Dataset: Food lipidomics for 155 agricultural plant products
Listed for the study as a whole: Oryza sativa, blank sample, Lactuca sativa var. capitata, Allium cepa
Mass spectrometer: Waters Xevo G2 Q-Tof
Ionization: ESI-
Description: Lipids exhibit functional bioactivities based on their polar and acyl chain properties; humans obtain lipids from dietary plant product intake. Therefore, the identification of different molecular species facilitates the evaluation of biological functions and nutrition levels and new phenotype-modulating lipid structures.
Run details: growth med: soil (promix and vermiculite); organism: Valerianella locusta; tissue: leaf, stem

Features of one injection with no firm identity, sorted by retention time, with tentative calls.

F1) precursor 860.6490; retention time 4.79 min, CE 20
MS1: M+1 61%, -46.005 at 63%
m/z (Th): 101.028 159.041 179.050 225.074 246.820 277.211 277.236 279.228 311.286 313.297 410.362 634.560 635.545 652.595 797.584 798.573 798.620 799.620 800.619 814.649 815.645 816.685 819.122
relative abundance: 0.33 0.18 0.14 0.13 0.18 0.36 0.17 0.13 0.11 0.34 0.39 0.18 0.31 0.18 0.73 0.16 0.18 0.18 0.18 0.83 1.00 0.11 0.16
Best ion formula, uncertain: C47H90NO12-.
Fragment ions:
- 814.649: C46H88NO10- (CH2O2 lost)
- 800.619: C45H86NO10- (C2H4O2 lost)
- 798.573: C44H80NO11- (C3H10O lost)
- 797.584: C45H81O11- (C2H9NO lost)
- 652.595: C40H78NO5-
- 635.545: C36H75O8-
- 634.560: C36H76NO7-
- 410.362: C25H48NO3-
- 277.236: C15H33O4-
- 225.074: C11H13O5-
- 179.050: C13H7O-

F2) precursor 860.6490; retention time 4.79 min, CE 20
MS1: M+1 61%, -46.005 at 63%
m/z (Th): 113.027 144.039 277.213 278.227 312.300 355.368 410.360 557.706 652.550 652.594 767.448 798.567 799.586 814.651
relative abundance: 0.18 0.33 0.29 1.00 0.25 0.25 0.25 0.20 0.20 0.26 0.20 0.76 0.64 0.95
Best ion formula, uncertain: C47H90NO12-.
Fragment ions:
- 814.651: C46H88NO10- (CH2O2 lost)
- 798.567: C44H80NO11- (C3H10O lost)
- 652.594: C40H78NO5-
- 652.550: C39H74NO6-
- 410.360: C25H48NO3-

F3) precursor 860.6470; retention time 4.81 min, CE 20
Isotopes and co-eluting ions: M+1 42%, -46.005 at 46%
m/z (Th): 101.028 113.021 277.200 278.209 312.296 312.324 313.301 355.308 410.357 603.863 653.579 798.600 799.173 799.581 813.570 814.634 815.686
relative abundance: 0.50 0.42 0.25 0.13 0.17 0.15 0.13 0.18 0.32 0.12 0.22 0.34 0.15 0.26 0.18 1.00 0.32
The ion is C47H90NO12-. This scan alone may not settle the call.
Fragment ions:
- 814.634: C46H88NO10- (CH2O2 lost)
- 653.579: C40H77O6-
- 312.324: C20H42NO-

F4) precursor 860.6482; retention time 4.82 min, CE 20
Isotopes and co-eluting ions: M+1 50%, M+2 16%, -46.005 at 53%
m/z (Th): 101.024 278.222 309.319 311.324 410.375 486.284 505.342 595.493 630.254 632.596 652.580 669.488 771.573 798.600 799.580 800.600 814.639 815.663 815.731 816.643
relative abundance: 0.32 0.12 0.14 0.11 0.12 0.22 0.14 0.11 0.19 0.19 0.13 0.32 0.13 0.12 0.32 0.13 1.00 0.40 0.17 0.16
The ion is C47H90NO12-. This scan alone may not settle the call.
Fragment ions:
- 814.639: C46H88NO10- (CH2O2 lost)
- 632.596: C41H78NO3-
- 595.493: C36H67O6-
- 505.342: C26H49O9-
- 309.319: C21H41O-
- 101.024: C4H5O3-

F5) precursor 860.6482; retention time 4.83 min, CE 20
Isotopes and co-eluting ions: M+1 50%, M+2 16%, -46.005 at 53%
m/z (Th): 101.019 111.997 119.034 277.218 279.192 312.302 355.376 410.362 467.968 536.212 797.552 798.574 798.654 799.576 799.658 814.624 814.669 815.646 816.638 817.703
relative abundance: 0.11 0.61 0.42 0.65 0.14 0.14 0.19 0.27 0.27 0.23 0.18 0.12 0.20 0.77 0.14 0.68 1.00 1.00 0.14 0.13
The ion is C47H90NO12-. Likely class: Sphingolipids. This scan alone may not settle the call.
Fragment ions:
- 798.654: C46H88NO9- (CH2O3 lost)
- 798.574: C44H80NO11- (C3H10O lost)
- 410.362: C25H48NO3-
- 277.218: C18H29O2-
- 119.034: C4H7O4-

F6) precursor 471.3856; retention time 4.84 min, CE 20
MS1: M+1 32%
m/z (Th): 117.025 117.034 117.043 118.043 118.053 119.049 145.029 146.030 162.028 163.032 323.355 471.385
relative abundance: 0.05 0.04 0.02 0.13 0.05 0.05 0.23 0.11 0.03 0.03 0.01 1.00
Tentatively docosyl 3-(4-hydroxyphenyl)prop-2-enoate, CCCCCCCCCCCCCCCCCCCCCCOC(=O)C=Cc1ccc(O)cc1 or a related isomer (C31H52O3, [M-H]-). Likely class: Cinnamic acids and derivatives. This scan alone may not settle the call.
Fragment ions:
- 471.385: precursor
- 145.029: C9H5O2-
- 117.034: C8H5O-
Chance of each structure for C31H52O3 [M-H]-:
- docosyl 3-(4-hydroxyphenyl)prop-2-enoate, CCCCCCCCCCCCCCCCCCCCCCOC(=O)C=Cc1ccc(O)cc1: 68%
- other: 32%

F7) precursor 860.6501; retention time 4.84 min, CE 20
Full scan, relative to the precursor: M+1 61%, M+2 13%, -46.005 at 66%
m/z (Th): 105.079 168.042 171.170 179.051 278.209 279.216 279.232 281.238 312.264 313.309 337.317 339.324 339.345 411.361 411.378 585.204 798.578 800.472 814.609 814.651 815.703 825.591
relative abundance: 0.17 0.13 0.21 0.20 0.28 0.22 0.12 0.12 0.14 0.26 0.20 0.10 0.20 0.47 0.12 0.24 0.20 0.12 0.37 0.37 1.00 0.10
Best ion formula, uncertain: C47H90NO12-.
Fragment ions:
- 814.651: C46H88NO10- (CH2O2 lost)
- 814.609: C45H84NO11- (C2H6O lost)
- 798.578: C44H80NO11- (C3H10O lost)
- 411.361: C29H47O-
- 339.324: C22H43O2-
- 313.309: C20H41O2-
- 279.232: C18H31O2-
- 279.216: C14H31O5-
- 179.051: C13H7O-

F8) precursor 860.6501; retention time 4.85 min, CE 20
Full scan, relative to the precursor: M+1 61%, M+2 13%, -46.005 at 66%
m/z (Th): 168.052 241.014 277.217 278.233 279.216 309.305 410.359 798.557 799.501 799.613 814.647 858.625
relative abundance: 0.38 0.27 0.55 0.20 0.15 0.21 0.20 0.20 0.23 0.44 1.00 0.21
Best ion formula, uncertain: C47H90NO12-.
Fragment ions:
- 814.647: C46H88NO10- (CH2O2 lost)
- 279.216: C14H31O5-
- 278.233: C14H32NO4-
- 277.217: C18H29O2-
- 168.052: C4H10NO6-

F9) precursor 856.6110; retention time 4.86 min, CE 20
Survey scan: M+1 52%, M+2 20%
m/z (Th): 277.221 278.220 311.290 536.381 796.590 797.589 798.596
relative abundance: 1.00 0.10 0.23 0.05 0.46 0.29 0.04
A weak lead: PC 38:3, C46H86NO8P, [M+HCOO]-.
Fragment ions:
- 796.590: C45H83NO8P- (C2H4O2 lost)
- 277.221: C18H29O2-

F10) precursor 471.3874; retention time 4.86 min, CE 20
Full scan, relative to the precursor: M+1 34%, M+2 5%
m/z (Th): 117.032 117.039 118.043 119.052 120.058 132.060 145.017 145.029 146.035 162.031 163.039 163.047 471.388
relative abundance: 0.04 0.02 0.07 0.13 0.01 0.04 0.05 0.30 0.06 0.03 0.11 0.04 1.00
Likely docosyl 3-(4-hydroxyphenyl)prop-2-enoate, CCCCCCCCCCCCCCCCCCCCCCOC(=O)C=Cc1ccc(O)cc1 or a close isomer (C31H52O3, [M-H]-). Likely class: Cinnamic acids and derivatives.
Fragment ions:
- 471.388: precursor
- 163.039: C9H7O3-
- 145.029: C9H5O2-
- 119.052: C8H7O-
Chance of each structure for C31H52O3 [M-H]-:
- docosyl 3-(4-hydroxyphenyl)prop-2-enoate, CCCCCCCCCCCCCCCCCCCCCCOC(=O)C=Cc1ccc(O)cc1: 72%
- other: 28%

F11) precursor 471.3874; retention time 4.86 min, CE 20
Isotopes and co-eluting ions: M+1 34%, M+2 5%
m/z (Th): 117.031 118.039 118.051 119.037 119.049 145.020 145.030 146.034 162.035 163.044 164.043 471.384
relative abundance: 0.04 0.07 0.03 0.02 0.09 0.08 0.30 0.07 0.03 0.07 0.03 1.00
Tentatively docosyl 3-(4-hydroxyphenyl)prop-2-enoate, CCCCCCCCCCCCCCCCCCCCCCOC(=O)C=Cc1ccc(O)cc1 or a related isomer (C31H52O3, [M-H]-). Likely class: Cinnamic acids and derivatives. This scan alone may not settle the call.
Fragment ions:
- 471.384: precursor
- 145.030: C9H5O2-
- 119.049: C8H7O-
Chance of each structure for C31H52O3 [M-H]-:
- docosyl 3-(4-hydroxyphenyl)prop-2-enoate, CCCCCCCCCCCCCCCCCCCCCCOC(=O)C=Cc1ccc(O)cc1: 68%
- other: 32%

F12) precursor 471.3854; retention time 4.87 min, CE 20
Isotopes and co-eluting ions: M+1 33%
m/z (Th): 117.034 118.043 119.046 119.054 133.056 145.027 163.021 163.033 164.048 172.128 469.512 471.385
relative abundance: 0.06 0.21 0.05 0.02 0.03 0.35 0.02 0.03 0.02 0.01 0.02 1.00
The ion is C31H51O3-. This scan alone may not settle the call.

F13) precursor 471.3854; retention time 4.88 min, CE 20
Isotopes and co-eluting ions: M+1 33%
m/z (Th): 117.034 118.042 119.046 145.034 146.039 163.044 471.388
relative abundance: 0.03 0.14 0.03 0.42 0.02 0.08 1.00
The ion is C31H51O3-.

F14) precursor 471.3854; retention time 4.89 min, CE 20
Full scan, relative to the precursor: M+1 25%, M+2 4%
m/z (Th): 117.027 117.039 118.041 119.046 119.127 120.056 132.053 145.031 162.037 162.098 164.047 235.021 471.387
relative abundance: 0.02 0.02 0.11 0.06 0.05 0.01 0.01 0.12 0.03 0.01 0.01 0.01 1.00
The ion is C31H51O3-. This scan alone may not settle the call.

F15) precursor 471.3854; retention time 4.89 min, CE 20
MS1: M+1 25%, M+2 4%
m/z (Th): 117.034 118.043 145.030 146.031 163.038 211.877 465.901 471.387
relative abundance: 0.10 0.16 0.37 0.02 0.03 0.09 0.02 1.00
Likely docosyl 3-(4-hydroxyphenyl)prop-2-enoate, CCCCCCCCCCCCCCCCCCCCCCOC(=O)C=Cc1ccc(O)cc1 or a close isomer (C31H52O3, [M-H]-). Likely class: Cinnamic acids and derivatives.
Fragment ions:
- 471.387: precursor
- 145.030: C9H5O2-
- 117.034: C8H5O-
Chance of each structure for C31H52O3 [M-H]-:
- docosyl 3-(4-hydroxyphenyl)prop-2-enoate, CCCCCCCCCCCCCCCCCCCCCCOC(=O)C=Cc1ccc(O)cc1: 72%
- other: 28%

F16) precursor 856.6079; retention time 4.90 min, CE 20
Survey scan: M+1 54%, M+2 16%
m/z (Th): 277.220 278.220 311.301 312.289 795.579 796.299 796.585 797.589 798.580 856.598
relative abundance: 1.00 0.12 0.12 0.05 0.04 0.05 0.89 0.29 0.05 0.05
A weak lead: PC 38:3, C46H86NO8P, [M+HCOO]-.
Fragment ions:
- 856.598: precursor
- 796.585: C45H83NO8P- (C2H4O2 lost)
- 312.289: C19H38NO2-
- 277.220: C18H29O2-

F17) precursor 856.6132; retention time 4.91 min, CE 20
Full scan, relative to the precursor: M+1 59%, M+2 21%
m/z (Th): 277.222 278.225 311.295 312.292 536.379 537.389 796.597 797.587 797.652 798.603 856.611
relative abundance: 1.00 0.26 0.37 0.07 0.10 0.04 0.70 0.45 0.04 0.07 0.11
The ion is C47H87NO10P-.

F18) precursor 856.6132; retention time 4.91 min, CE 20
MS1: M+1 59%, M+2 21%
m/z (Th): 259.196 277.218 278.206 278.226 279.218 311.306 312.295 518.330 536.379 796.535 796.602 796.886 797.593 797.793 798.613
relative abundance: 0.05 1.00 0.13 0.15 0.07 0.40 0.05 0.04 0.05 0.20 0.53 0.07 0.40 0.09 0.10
Likely the lipid PC 38:3 (C46H86NO8P, [M+HCOO]-).
Fragment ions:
- 279.218: C14H31O5-
- 277.218: C18H29O2-

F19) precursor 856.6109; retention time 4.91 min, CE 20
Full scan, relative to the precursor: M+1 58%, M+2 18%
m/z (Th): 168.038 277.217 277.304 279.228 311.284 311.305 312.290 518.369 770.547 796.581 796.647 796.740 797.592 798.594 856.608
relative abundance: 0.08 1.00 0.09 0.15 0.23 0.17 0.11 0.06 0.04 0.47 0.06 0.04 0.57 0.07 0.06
Likely the lipid PC 38:3 (C46H86NO8P, [M+HCOO]-). This scan alone may not settle the call.
Fragment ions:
- 856.608: precursor
- 796.581: C45H83NO8P- (C2H4O2 lost)
- 770.547: C46H77NO6P- (CH10O4 lost)
- 277.217: C18H29O2-
